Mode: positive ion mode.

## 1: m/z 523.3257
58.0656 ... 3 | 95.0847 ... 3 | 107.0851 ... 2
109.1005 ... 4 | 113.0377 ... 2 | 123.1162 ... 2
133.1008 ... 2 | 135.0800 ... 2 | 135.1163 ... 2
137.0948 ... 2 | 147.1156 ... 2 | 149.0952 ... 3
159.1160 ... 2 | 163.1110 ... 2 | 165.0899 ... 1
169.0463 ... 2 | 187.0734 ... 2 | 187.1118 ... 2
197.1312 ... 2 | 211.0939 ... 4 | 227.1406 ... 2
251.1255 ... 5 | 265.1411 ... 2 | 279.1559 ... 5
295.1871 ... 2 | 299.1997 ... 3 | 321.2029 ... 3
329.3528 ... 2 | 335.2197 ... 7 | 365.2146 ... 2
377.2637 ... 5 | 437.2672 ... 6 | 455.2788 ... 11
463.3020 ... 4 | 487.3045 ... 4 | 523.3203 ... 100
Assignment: Mass differences fit 2 H2O to 487.3045. Low-mass fragments fit 163.1110 C11H15O+, 159.1160 C12H15+, 149.0952 C10H13O+, 147.1156 C11H15+, 135.1163 C10H15+, 135.0800 C9H11O+, 133.1008 C10H13+, 123.1162 C9H15+, 113.0377 C9H5+, 109.1005 C8H13+, 107.0851 C8H11+, 95.0847 C7H11+. No confident formula. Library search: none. Retention time: 10.6 min.

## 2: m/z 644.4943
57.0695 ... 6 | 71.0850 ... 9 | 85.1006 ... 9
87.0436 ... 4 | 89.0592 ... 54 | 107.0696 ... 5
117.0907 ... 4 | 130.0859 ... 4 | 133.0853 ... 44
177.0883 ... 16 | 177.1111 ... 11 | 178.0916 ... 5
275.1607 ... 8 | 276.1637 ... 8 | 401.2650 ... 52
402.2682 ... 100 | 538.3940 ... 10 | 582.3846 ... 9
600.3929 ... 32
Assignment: Ion formula probably C32H70NO11+. Retention time: 10.2 min.

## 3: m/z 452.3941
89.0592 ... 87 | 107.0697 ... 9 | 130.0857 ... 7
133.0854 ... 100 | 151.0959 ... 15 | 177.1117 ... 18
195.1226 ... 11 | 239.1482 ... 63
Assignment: [M+NH4]+ of C24H50O6; a weak lead is CCCCCCCCCCCCCCOCCOCCOCCOCCOCCO or something close to it. Class: Organooxygen compounds. Retention time: 10.7 min.
Possible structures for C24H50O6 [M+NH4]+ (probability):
  0.65 CCCCCCCCCCCCCCOCCOCCOCCOCCOCCO
  0.35 none of these
Assigned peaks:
  107.0697 C4H11O3+
  151.0959 C6H15O4+
  195.1226 C8H19O5+
  239.1482 C10H23O6+

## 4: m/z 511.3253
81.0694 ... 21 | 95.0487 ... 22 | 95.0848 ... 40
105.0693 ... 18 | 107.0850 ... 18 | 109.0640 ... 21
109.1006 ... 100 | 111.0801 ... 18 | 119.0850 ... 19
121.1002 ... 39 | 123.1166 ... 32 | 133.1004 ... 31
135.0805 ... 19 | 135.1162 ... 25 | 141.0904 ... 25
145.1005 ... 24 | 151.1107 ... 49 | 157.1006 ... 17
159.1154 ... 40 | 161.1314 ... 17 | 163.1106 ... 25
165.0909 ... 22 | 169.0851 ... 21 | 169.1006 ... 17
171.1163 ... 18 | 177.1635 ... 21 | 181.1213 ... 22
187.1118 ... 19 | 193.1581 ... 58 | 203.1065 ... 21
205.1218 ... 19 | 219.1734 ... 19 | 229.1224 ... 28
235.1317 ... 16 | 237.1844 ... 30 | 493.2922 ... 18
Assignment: Ion C28H47O8+, likely [M+H]+ of C28H46O8; structure open. Retention time: 10.0 min.
Assigned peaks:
  81.0694 C6H9+
  95.0487 C6H7O+
  95.0848 C7H11+
  105.0693 C8H9+
  107.0850 C8H11+
  109.0640 C7H9O+
  109.1006 C8H13+
  111.0801 C7H11O+
  119.0850 C9H11+
  121.1002 C9H13+
  123.1166 C9H15+
  133.1004 C10H13+
  135.0805 C9H11O+
  135.1162 C10H15+
  141.0904 C8H13O2+
  145.1005 C11H13+
  151.1107 C10H15O+
  157.1006 C12H13+
  159.1154 C12H15+
  161.1314 C12H17+
  163.1106 C11H15O+
  165.0909 C10H13O2+
  169.0851 C9H13O3+
  169.1006 C13H13+
  171.1163 C13H15+
  177.1635 C13H21+
  181.1213 C11H17O2+
  187.1118 C13H15O+
  193.1581 C13H21O+
  203.1065 C13H15O2+
  205.1218 C13H17O2+
  219.1734 C15H23O+
  235.1317 C14H19O3+
  237.1844 C15H25O2+

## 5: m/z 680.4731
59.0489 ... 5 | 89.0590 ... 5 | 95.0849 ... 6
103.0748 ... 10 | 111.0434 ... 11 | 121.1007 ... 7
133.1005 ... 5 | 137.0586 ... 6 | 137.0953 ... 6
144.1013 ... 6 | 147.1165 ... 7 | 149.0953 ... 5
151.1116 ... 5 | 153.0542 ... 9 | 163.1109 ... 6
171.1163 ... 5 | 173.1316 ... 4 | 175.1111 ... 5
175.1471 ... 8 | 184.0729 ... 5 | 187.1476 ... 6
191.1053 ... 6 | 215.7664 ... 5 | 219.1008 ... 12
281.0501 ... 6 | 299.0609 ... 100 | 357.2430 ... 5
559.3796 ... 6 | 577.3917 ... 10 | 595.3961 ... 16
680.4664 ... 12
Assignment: Ion C38H66NO9+, likely [M+NH4]+ of C38H62O9; structure open. Retention time: 10.7 min.

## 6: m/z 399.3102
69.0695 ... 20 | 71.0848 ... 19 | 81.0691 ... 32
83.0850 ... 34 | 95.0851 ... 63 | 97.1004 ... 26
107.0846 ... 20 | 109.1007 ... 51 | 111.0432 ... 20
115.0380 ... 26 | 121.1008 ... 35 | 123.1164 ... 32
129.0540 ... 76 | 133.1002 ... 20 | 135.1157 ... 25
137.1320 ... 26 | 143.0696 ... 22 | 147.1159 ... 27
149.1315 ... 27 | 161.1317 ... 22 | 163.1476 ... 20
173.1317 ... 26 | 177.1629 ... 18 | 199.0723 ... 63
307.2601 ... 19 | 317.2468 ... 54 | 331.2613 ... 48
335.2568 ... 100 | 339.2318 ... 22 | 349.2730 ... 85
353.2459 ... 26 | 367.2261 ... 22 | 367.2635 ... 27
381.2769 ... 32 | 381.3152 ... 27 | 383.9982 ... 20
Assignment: Ion formula probably C23H43O5+. Retention time: 10.8 min.
Possible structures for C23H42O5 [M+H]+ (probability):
  0.29 CCCCCCCCCCCCCCCC1(OC)C=CC(CC(=O)OC)OO1
  0.71 none of these
Assigned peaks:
  69.0695 C5H9+
  71.0848 C5H11+
  81.0691 C6H9+
  83.0850 C6H11+
  95.0851 C7H11+
  97.1004 C7H13+
  107.0846 C8H11+
  109.1007 C8H13+
  111.0432 C6H7O2+
  115.0380 C5H7O3+
  121.1008 C9H13+
  123.1164 C9H15+
  129.0540 C6H9O3+
  133.1002 C10H13+
  135.1157 C10H15+
  137.1320 C10H17+
  143.0696 C7H11O3+
  147.1159 C11H15+
  149.1315 C11H17+
  161.1317 C12H17+
  163.1476 C12H19+
  173.1317 C13H17+
  177.1629 C13H21+
  317.2468 C21H33O2+ (C2H10O3 lost)
  331.2613 C22H35O2+ (CH8O3 lost)
  335.2568 C21H35O3+ (C2H8O2 lost)
  349.2730 C22H37O3+ (CH6O2 lost)

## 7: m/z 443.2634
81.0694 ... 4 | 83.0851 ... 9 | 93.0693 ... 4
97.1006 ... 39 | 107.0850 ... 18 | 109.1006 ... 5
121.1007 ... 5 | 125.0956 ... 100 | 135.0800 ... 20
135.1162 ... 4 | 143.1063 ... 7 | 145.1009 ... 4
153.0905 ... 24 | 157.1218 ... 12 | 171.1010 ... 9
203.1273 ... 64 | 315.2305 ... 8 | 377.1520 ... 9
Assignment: Ion C23H39O8+, likely [M+H]+ of C23H38O8; structure open. Retention time: 10.4 min.
Assigned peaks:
  81.0694 C6H9+
  83.0851 C6H11+
  93.0693 C7H9+
  97.1006 C7H13+
  107.0850 C8H11+
  109.1006 C8H13+
  121.1007 C9H13+
  125.0956 C8H13O+
  135.0800 C9H11O+
  135.1162 C10H15+
  143.1063 C8H15O2+
  145.1009 C11H13+
  153.0905 C9H13O2+
  157.1218 C9H17O2+
  171.1010 C9H15O3+
  203.1273 C10H19O4+
  315.2305 C21H31O2+

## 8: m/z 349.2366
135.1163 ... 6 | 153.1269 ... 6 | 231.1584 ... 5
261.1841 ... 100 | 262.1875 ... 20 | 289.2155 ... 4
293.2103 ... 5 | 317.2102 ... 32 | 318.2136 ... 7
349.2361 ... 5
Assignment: Ion C21H33O4+, likely [M+H]+ of C21H32O4; structure open. Retention time: 10.5 min.
Assigned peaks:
  135.1163 C10H15+
  153.1269 C10H17O+
  231.1584 C12H23O4+
  261.1841 C17H25O2+ (C4H8O2 lost)
  289.2155 C19H29O2+ (C2H4O2 lost)
  293.2103 C18H29O3+ (C3H4O lost)
  317.2102 C20H29O3+ (CH4O lost)
  349.2361 C21H33O4+ (precursor)

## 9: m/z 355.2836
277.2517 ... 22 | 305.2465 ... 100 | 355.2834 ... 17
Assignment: Ion C21H39O4+, likely [M+H]+ of C21H38O4; structure open. Retention time: 10.5 min.
Assigned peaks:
  277.2517 C19H33O+ (C2H6O3 lost)
  305.2465 C20H33O2+ (CH6O2 lost)
  355.2834 C21H39O4+ (precursor)

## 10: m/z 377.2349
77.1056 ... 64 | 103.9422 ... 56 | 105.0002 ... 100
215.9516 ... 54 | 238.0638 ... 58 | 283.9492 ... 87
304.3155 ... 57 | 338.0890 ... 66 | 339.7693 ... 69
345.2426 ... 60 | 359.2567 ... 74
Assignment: The ion is C19H37O5S+. A better scan would help confirm this. Retention time: 10.1 min.

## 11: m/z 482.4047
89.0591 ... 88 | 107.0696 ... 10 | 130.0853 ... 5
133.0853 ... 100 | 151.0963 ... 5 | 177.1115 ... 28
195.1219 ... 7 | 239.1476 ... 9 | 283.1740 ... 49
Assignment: Ion C25H56NO7+, likely [M+NH4]+ of C25H52O7; structure open. Retention time: 10.5 min.
Possible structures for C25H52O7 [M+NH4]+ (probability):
  0.19 CCCCCCCCCCCCCOCCOCCOCCOCCOCCOCCO
  0.08 CCCCCCCCCCCC(C)OCCOCCOCCOCCOCCOCCO (in silico)
  0.73 none of these
Assigned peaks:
  107.0696 C4H11O3+
  151.0963 C6H15O4+
  195.1219 C8H19O5+
  239.1476 C10H23O6+
  283.1740 C12H27O7+

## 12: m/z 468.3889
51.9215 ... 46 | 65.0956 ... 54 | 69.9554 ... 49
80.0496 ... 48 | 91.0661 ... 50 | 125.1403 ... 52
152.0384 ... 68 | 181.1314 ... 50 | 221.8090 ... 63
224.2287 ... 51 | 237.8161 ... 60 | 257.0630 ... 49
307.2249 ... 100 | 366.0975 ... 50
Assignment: The ion is C24H54NO7+. A better scan would help confirm this. Retention time: 10.3 min.

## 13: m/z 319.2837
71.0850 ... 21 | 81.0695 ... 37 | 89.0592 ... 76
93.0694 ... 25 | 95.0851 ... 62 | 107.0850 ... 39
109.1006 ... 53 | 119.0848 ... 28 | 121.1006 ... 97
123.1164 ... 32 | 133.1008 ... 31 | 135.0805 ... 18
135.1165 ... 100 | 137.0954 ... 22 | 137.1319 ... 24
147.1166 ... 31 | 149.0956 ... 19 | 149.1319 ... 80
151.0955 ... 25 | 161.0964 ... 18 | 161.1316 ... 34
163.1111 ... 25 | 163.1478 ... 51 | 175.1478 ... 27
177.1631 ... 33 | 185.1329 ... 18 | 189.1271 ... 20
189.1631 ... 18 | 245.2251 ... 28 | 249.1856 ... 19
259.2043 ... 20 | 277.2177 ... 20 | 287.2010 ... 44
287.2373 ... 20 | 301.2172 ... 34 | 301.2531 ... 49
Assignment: Ion formula probably C18H39O4+. Retention time: 10.3 min.
Assigned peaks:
  71.0850 C5H11+
  81.0695 C6H9+
  93.0694 C7H9+
  95.0851 C7H11+
  107.0850 C8H11+
  109.1006 C8H13+
  119.0848 C9H11+
  121.1006 C9H13+
  123.1164 C9H15+
  133.1008 C10H13+
  135.1165 C10H15+
  137.0954 C9H13O+
  137.1319 C10H17+
  147.1166 C11H15+
  149.1319 C11H17+
  151.0955 C6H15O4+
  161.1316 C12H17+
  163.1478 C12H19+
  175.1478 C13H19+

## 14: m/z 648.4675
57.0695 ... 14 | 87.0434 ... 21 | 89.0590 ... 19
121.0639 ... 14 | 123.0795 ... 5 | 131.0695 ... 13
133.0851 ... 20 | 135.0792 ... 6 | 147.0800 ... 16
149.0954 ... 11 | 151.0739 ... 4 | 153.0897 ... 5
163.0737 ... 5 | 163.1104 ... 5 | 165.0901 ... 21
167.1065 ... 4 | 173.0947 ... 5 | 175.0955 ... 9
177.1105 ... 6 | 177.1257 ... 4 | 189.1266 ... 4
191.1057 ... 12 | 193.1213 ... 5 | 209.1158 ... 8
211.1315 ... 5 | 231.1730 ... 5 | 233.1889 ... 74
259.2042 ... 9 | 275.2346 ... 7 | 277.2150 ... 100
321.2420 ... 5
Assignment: Ion C34H66NO10+, likely [M+NH4]+ of C34H62O10; structure open. Retention time: 10.0 min.
Assigned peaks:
  57.0695 C4H9+
  87.0434 C4H7O2+
  121.0639 C8H9O+
  123.0795 C8H11O+
  131.0695 C6H11O3+
  135.0792 C9H11O+
  147.0800 C10H11O+
  149.0954 C10H13O+
  151.0739 C9H11O2+
  153.0897 C9H13O2+
  163.0737 C10H11O2+
  163.1104 C11H15O+
  165.0901 C10H13O2+
  167.1065 C10H15O2+
  173.0947 C12H13O+
  175.0955 C8H15O4+
  177.1257 C12H17O+
  189.1266 C13H17O+
  191.1057 C12H15O2+
  193.1213 C12H17O2+
  209.1158 C12H17O3+
  211.1315 C12H19O3+
  231.1730 C16H23O+
  233.1889 C16H25O+
  259.2042 C18H27O+
  277.2150 C18H29O2+
  321.2420 C20H33O3+

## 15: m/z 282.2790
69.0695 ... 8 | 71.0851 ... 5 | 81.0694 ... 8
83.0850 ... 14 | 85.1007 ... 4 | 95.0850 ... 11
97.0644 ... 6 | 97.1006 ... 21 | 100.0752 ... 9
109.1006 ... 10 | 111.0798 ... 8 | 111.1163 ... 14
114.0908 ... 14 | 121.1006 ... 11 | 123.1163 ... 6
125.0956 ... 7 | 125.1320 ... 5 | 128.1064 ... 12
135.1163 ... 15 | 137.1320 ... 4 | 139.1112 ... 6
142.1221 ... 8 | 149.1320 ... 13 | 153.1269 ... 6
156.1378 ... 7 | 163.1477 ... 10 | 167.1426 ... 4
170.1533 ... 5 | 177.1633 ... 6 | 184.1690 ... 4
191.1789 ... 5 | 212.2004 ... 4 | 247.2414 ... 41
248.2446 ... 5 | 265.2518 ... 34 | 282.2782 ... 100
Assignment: A weak lead: FA 18:1 amide, C18H35NO, [M+H]+. Retention time: 10.7 min.
Assigned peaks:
  69.0695 C5H9+
  71.0851 C5H11+
  81.0694 C6H9+
  83.0850 C6H11+
  85.1007 C6H13+
  95.0850 C7H11+
  97.0644 C6H9O+
  97.1006 C7H13+
  100.0752 C5H10NO+
  109.1006 C8H13+
  111.0798 C7H11O+
  111.1163 C8H15+
  114.0908 C6H12NO+
  121.1006 C9H13+
  123.1163 C9H15+
  125.0956 C8H13O+
  125.1320 C9H17+
  128.1064 C7H14NO+
  135.1163 C10H15+
  137.1320 C10H17+
  139.1112 C9H15O+
  142.1221 C8H16NO+
  149.1320 C11H17+
  153.1269 C10H17O+
  156.1378 C9H18NO+
  167.1426 C11H19O+
  170.1533 C10H20NO+
  184.1690 C11H22NO+ (C7H14 lost)
  212.2004 C13H26NO+ (C5H10 lost)
  247.2414 C18H31+ (H2O + NH3 lost)
  265.2518 C18H33O+ (NH3 lost)
  282.2782 C18H36NO+ (precursor)

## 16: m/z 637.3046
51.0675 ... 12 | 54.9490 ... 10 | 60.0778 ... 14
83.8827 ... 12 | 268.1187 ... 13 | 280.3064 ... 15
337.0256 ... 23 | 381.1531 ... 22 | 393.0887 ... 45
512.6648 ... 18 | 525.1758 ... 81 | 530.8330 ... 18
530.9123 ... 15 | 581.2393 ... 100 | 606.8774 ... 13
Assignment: Ion formula probably C33H51O8P2+. A better scan would help confirm this. Retention time: 10.6 min.

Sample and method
Acquired on: LTQ Orbitrap Elite
Study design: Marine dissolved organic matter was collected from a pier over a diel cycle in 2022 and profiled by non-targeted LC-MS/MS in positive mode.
This injection: run type: standard; method: positive mode DDA LC-MS/MS, LTQ Orbitrap Elite
Dataset: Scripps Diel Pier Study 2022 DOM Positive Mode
Tags: DOM, Non-targeted LC-MS/MS, marine, diel
